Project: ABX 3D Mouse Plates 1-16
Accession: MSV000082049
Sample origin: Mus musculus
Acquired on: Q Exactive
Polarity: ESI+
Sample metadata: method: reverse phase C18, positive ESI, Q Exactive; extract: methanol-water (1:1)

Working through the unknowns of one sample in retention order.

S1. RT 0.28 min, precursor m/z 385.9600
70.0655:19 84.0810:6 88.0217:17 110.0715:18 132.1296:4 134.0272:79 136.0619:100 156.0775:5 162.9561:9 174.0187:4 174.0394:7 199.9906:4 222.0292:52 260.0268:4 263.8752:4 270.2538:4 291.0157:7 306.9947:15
By mass alone: 136.0619 C5H6N5+, 110.0715 C5H8N3+, 84.0810 C5H10N+, 70.0655 C4H8N+. Often a marker: 136.0619 (protonated adenine), 110.0715 (histidine immonium), 70.0655 (proline immonium); isomers are possible.

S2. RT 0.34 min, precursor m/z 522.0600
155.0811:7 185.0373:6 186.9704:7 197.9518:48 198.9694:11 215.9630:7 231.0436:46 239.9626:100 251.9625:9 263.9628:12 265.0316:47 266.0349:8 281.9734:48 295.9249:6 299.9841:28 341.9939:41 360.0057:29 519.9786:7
Likely inorganic or metal-containing ion.

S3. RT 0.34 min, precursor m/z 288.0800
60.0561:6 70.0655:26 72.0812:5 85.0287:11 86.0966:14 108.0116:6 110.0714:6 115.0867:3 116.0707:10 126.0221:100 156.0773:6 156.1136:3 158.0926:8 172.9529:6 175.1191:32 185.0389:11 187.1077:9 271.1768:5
By mass alone: 158.0926 C6H12N3O2+, 110.0714 C5H8N3+, 86.0966 C5H12N+, 85.0287 C4H5O2+, 72.0812 C4H10N+, 70.0655 C4H8N+. Often a marker: 70.0655 (proline immonium); isomers are possible.
